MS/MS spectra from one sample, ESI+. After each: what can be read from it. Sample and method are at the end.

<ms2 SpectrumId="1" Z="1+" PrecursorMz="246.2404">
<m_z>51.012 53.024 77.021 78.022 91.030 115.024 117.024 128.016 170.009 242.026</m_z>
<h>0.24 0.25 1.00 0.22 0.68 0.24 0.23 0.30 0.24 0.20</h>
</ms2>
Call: Best ion formula, uncertain: C14H32NO2+. This scan alone may not settle the call. Some main peaks are unassigned, so the spectrum may be mixed. It comes off at 1.7 min.

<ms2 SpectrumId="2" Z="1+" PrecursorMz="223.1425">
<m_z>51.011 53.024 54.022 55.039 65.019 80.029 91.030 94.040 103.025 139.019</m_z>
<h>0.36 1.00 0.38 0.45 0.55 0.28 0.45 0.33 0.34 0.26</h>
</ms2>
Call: Best ion formula, uncertain: C12H19N2O2+. This scan alone may not settle the call. Some main peaks are unassigned, so the spectrum may be mixed. It comes off at 1.7 min.

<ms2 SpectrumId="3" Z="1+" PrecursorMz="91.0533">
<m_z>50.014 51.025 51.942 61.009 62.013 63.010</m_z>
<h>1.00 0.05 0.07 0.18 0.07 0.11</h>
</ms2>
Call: The ion is C7H7+. This scan alone may not settle the call. (p = 0.95). It comes off at 1.7 min.

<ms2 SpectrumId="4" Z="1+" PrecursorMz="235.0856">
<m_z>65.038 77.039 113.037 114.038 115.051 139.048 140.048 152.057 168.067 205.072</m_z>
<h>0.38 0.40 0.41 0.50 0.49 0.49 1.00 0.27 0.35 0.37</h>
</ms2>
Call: The ion is C15H11N2O+. This scan alone may not settle the call. It comes off at 1.7 min.

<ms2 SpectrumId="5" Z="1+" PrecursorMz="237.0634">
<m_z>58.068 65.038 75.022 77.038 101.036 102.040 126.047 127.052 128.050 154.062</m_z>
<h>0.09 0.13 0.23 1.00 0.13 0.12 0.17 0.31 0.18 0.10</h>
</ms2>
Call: Small ions: 128.050 C9H6N+, 65.038 C5H5+. No confident formula. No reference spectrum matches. It comes off at 1.8 min.

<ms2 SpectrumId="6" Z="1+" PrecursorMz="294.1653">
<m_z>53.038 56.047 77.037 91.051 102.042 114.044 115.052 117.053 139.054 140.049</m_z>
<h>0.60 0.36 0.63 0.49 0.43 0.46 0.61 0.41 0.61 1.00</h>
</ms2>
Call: Small ions: 117.053 C5H9O3+. No confident formula. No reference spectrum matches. It comes off at 1.8 min.

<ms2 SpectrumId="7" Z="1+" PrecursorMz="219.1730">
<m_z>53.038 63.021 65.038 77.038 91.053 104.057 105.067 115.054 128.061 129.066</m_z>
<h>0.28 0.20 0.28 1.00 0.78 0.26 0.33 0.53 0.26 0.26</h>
<annotation>"C4H5+" "C5H3+" "C5H5+" "C6H5+" "C7H7+" "" "" "C9H7+" "" ""</annotation>
</ms2>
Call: The ion is C15H23O+. This scan alone may not settle the call. (p = 0.95). It comes off at 1.8 min.

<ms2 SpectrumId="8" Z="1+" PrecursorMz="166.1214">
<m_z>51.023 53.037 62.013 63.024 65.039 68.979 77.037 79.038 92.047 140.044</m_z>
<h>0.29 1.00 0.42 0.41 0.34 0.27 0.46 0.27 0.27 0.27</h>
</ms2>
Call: Best ion formula, uncertain: C10H16NO+. Some main peaks are unassigned, so the spectrum may be mixed. It comes off at 1.8 min.

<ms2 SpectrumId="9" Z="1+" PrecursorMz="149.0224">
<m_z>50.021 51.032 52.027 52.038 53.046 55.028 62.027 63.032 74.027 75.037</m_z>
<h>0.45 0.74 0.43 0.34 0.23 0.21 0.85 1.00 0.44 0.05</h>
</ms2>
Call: Best ion formula, uncertain: C8H5O3+. Some main peaks are unassigned, so the spectrum may be mixed. It comes off at 1.9 min.

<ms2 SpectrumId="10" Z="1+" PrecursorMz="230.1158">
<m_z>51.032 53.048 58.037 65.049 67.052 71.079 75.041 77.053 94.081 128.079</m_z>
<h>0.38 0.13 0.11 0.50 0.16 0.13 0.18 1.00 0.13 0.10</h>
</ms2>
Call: Best ion formula, uncertain: C12H17NNaO2+. This ion alone may not settle the call. Some main peaks are unassigned, so the spectrum may be mixed. It comes off at 1.9 min.

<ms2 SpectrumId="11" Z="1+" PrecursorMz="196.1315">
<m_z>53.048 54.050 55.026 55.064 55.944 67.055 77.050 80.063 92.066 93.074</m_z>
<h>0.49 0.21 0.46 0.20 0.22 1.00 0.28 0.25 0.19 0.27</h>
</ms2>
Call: Small ions: 67.055 C5H7+. No confident formula. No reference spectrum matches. It comes off at 1.9 min.

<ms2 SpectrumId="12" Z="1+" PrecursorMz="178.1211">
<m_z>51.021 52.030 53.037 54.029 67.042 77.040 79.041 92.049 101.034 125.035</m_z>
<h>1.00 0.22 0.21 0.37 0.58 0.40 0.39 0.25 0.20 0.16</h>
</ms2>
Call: Ranked ion formulas (unconfirmed): C11H16NO+, score 0.65. Top candidate: [M+H]+ of C11H15NO. If C11H16NO+: fragment formulas: 92.049 C6H6N+, 77.040 C6H5+, 53.037 C4H5+, 51.021 C4H3+. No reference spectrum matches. It comes off at 1.9 min.

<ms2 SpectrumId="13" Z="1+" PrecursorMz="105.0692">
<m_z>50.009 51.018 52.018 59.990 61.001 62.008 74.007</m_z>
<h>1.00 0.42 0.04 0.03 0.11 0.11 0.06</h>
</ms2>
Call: The ion is C8H9+. Some main peaks are unassigned, so the spectrum may be mixed. It comes off at 1.9 min.

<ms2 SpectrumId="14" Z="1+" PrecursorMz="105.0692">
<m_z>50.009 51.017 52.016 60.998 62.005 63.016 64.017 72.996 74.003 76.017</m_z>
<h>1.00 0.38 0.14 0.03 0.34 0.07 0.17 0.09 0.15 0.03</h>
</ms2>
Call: The ion is C8H9+. Some main peaks are unassigned, so the spectrum may be mixed. It comes off at 1.9 min.

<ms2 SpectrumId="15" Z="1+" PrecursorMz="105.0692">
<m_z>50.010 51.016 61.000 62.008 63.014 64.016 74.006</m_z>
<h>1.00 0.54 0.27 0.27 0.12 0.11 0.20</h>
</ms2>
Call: The ion is C8H9+. Some main peaks are unassigned, so the spectrum may be mixed. It comes off at 1.9 min.

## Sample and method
Sample origin: Antarctic bacteria
MS platform: Agilent QTOF
Treatment: lipopolysaccharide (LPS)
Medium: M2
Dataset: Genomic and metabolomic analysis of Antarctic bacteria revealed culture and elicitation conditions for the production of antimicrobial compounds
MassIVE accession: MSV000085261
